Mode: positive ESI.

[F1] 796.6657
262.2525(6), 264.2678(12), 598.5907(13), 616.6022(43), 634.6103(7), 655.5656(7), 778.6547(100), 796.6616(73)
Precursor loses H2O to 778.6547, C6H12O6 to 616.6022. No confident formula. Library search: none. It comes off at 463 s.

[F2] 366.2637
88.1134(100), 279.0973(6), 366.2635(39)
Best ion formula, uncertain: C21H36NO4+. A better scan would help confirm this. It comes off at 491 s.

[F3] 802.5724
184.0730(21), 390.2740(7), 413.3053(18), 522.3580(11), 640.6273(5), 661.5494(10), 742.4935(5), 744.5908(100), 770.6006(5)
Composition C47H81NO7P+; not identified further. It comes off at 432 s.

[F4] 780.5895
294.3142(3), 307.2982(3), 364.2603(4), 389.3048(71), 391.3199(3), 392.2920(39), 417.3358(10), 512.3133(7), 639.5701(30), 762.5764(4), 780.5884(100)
A weak lead: PE O-40:5, C45H82NO7P, [M+H]+. Estimated probability 0.52. It comes off at 461 s.
Peaks: 364.2603 C18H39NO4P+; 389.3048 C25H41O3+; 391.3199 C25H43O3+; 392.2920 C20H43NO4P+; 417.3358 C27H45O3+; 512.3133 C27H47NO6P+; 639.5701 C43H75O3+; 762.5764 C45H81NO6P+ loss of H2O; 780.5884 C45H83NO7P+ (precursor)

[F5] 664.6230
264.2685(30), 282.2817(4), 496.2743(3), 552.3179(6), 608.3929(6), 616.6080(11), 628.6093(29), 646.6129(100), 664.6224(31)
Best ion formula, uncertain: C42H82NO4+. Another ion of the same compound would help confirm this. Estimated probability 0.88. It comes off at 468 s.
Peaks: 264.2685 C18H34N+; 646.6129 C42H80NO3+ loss of H2O; 664.6224 C42H82NO4+ (precursor)

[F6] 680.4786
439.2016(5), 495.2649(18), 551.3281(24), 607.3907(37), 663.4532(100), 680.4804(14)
[M+NH4]+ of C42H63O4P; best candidate, uncertain: Tris(2,4-di-tert-butylphenyl)phosphate, CC(C)(C)c1ccc(OP(=O)(Oc2ccc(C(C)(C)C)cc2C(C)(C)C)Oc2ccc(C(C)(C)C)cc2C(C)(C)C)c(C(C)(C)C)c1. Estimated probability 0.61. It comes off at 458 s.
Possible structures for C42H63O4P [M+NH4]+ (probability): Tris(2,4-di-tert-butylphenyl)phosphate, CC(C)(C)c1ccc(OP(=O)(Oc2ccc(C(C)(C)C)cc2C(C)(C)C)Oc2ccc(C(C)(C)C)cc2C(C)(C)C)c(C(C)(C)C)c1 (61%); tris(3,5-ditert-butylphenyl) phosphate, CC(C)(C)c1cc(OP(=O)(Oc2cc(C(C)(C)C)cc(C(C)(C)C)c2)Oc2cc(C(C)(C)C)cc(C(C)(C)C)c2)cc(C(C)(C)C)c1 (4%); other (35%)
Peaks: 439.2016 C26H32O4P+; 495.2649 C30H40O4P+; 551.3281 C34H48O4P+; 607.3907 C38H56O4P+ loss of C4H11N; 663.4532 C42H64O4P+ loss of NH3; 680.4804 C42H67NO4P+ (precursor)

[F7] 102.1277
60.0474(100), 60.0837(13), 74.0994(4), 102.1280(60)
Best ion formula, uncertain: C6H16N+. It comes off at 480 s.

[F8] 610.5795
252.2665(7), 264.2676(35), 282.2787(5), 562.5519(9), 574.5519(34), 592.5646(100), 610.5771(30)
A weak lead: Cer 38:1;O3, C38H75NO4, [M+H]+. A better scan would help confirm this. Estimated probability 0.52. It comes off at 433 s.
Peaks: 264.2676 C18H34N+; 282.2787 C18H36NO+; 592.5646 C38H74NO3+ loss of H2O; 610.5771 C38H76NO4+ (precursor)

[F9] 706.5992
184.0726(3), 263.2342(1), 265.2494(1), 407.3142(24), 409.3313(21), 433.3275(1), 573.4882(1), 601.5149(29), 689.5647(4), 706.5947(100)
Composition C43H80NO6+; not identified further. Likely class: Glycerolipids. Estimated probability 1.00. It comes off at 518 s.
Peaks: 407.3142 C25H43O4+; 409.3313 C25H45O4+; 706.5947 C43H80NO6+ (precursor)

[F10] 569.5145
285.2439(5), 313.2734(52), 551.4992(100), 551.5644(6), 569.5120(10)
Composition C35H69O5+; not identified further. A better scan would help confirm this. It comes off at 425 s.

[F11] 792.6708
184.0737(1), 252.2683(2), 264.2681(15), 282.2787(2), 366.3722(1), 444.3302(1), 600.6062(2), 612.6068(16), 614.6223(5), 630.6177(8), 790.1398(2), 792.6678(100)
Likely the lipid HexCer 42:2;O2 (C48H91NO8, [M+H-H2O]+). Estimated probability 0.77. It comes off at 476 s.
Peaks: 252.2683 C17H34N+; 264.2681 C18H34N+; 282.2787 C18H36NO+; 444.3302 C24H46NO6+; 600.6062 C41H78NO+; 612.6068 C42H78NO+; 614.6223 C42H80NO+; 630.6177 C42H80NO2+; 792.6678 C48H90NO7+ (precursor)

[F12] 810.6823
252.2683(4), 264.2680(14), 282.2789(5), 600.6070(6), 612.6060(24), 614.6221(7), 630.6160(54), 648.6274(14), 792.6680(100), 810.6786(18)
A weak lead: HexCer 42:2;O2, C48H91NO8, [M+H]+. Estimated probability 0.55. It comes off at 474 s.
Peaks: 264.2680 C18H34N+; 282.2789 C18H36NO+; 600.6070 C41H78NO+; 614.6221 C42H80NO+; 630.6160 C42H80NO2+; 648.6274 C42H82NO3+; 792.6680 C48H90NO7+ loss of H2O; 810.6786 C48H92NO8+ (precursor)

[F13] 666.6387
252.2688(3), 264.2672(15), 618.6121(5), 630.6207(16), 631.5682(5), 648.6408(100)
Best ion formula, uncertain: C42H84NO4+. A better scan would help confirm this. It comes off at 523 s.

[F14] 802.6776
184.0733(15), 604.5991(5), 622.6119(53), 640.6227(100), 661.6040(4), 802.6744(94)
Likely the lipid HexCer 40:0;O3 (C46H91NO9, [M+H]+). Estimated probability 0.80. It comes off at 478 s.
Peaks: 184.0733 C9H12O4+•; 622.6119 C40H80NO3+; 640.6227 C40H82NO4+; 802.6744 C46H92NO9+ (precursor)

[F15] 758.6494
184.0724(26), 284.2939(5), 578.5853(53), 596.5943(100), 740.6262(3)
Composition C44H88NO8+; not identified further. It comes off at 459 s.

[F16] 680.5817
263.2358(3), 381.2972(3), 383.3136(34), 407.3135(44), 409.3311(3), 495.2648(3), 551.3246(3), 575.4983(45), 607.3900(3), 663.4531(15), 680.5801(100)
Best ion formula, uncertain: C41H78NO6+. A better scan would help confirm this. It comes off at 513 s.

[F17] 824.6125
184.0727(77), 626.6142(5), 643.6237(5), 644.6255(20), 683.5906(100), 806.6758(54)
Best ion formula, uncertain: C47H87NO8P+. Estimated probability 0.62. It comes off at 467 s.
Peaks: 184.0727 C5H15NO4P+; 643.6237 C40H83O5+

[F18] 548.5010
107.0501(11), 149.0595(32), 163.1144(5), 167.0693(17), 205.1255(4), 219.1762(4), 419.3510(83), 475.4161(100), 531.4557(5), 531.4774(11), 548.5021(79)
[M+NH4]+ of C35H62O3; probably Irganox 1076, CCCCCCCCCCCCCCCCCCOC(=O)CCc1cc(C(C)(C)C)c(O)c(C(C)(C)C)c1 or a near isomer. Estimated probability 0.77. It comes off at 493 s.
Possible structures for C35H62O3 [M+NH4]+ (probability): Irganox 1076, CCCCCCCCCCCCCCCCCCOC(=O)CCc1cc(C(C)(C)C)c(O)c(C(C)(C)C)c1 (77%); octadecyl 3-(2,3-ditert-butyl-4-hydroxyphenyl)propanoate, CCCCCCCCCCCCCCCCCCOC(=O)CCc1ccc(O)c(C(C)(C)C)c1C(C)(C)C (3%); other (20%)
Peaks: 107.0501 C7H7O+; 149.0595 C9H9O2+; 419.3510 C27H47O3+; 475.4161 C31H55O3+ loss of C4H11N; 531.4774 C35H63O3+ loss of NH3; 548.5021 C35H66NO3+ (precursor)

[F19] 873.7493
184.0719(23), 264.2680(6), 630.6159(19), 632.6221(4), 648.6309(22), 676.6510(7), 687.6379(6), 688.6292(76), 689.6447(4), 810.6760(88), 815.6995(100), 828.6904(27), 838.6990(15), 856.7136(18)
Best ion formula, uncertain: C50H101N2O9+. Another ion of the same compound would help confirm this. It comes off at 494 s.

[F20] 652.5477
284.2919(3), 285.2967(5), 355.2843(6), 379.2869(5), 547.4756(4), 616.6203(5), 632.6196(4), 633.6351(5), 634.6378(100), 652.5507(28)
Best ion formula, uncertain: C39H74NO6+. A better scan would help confirm this. It comes off at 486 s.

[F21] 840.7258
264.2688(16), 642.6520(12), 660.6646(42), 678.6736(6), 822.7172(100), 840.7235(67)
Precursor loses H2O to 822.7172, C6H12O6 to 660.6646. No confident formula. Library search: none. It comes off at 532 s.

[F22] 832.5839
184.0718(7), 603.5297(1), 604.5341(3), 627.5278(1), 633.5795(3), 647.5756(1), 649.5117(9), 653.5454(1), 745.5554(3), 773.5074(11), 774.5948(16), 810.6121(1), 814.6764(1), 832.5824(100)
Ion C46H84NNaO8P+, likely [M+Na]+ of C46H84NO8P; structure open. A better scan would help confirm this. Estimated probability 0.73. It comes off at 424 s.
Peaks: 773.5074 C43H75NaO8P+ loss of C3H9N; 832.5824 C46H84NNaO8P+ (precursor)

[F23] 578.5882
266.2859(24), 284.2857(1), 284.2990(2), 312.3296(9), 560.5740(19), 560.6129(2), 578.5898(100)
Best ion formula, uncertain: C38H76NO2+. Another ion of the same compound would help confirm this. It comes off at 491 s.

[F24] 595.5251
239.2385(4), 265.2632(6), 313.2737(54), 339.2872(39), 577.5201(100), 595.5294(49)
Ion C37H71O5+, likely [M+H]+ of C37H70O5; structure open. A better scan would help confirm this. Estimated probability 0.80. It comes off at 430 s.
Peaks: 239.2385 C16H31O+; 313.2737 C19H37O3+; 577.5201 C37H69O4+ loss of H2O; 595.5294 C37H71O5+ (precursor)

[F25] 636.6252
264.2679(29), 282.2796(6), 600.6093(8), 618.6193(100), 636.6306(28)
A weak lead: Cer 41:1;O2, C41H81NO3, [M+H]+. Estimated probability 0.55. It comes off at 525 s.
Peaks: 264.2679 C18H34N+; 282.2796 C18H36NO+; 600.6093 C41H78NO+ loss of 2 H2O; 618.6193 C41H80NO2+ loss of H2O; 636.6306 C41H82NO3+ (precursor)

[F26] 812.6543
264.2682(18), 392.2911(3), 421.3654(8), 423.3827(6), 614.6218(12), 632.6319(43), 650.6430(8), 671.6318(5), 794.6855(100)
Composition C47H91NO7P+; not identified further. It comes off at 530 s.

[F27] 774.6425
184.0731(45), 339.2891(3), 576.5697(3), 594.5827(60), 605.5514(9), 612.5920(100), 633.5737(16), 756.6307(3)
Precursor loses C6H10O5 to 612.5920, C6H12O6 to 594.5827. No confident formula. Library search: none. It comes off at 448 s.

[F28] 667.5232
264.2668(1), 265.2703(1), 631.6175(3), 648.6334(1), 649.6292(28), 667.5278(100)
Reads as inorganic or metal-containing ion. Estimated probability 0.80. It comes off at 488 s.

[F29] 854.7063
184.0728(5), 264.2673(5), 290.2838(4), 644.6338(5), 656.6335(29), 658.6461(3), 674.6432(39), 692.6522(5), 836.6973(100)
A weak lead: HexCer 44:2;O3, C50H95NO9, [M+H]+. Estimated probability 0.51. It comes off at 497 s.
Peaks: 644.6338 C43H82NO2+; 656.6335 C44H82NO2+; 674.6432 C44H84NO3+; 692.6522 C44H86NO4+; 836.6973 C50H94NO8+ loss of H2O

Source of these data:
Organism or sample type: Mus musculus
Material: sciatic nerve
Treatment: high-fat diet
Strain: C57BL/6
Time: 24 weeks of age
Title: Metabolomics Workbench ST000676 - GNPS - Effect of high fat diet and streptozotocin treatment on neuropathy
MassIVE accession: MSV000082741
